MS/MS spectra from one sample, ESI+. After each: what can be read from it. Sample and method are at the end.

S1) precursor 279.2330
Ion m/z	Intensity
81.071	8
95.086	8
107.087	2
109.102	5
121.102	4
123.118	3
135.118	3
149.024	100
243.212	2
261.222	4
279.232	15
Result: The ion is C18H31O2+. Much of the strong signal is not assigned to this ion. The spectrum may be mixed. Observed at 1.4 min. Energy setting: 25.

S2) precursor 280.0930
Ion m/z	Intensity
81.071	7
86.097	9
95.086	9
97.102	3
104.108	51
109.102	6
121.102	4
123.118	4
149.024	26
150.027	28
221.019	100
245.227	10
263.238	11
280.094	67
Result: The ion is C8H20NNaO6P+. The spectrum may be mixed. Observed at 1.4 min. Energy setting: 25.

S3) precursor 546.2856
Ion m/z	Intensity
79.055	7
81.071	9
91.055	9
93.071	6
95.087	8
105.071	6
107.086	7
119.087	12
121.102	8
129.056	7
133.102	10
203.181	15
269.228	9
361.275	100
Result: The ion is C26H45NO9P+. Observed at 1.4 min. Energy setting: 25.

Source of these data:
Sample origin: Mus musculus
Instrument: Thermo Q Exactive Plus Orbitrap
Study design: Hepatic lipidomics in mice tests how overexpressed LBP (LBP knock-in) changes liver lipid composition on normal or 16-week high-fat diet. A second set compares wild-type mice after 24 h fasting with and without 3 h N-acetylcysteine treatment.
Genotype: wild type
Method: positive mode, reversed phase C18
Time: 16 weeks
Treatment: high-fat diet
Material: liver
Dataset: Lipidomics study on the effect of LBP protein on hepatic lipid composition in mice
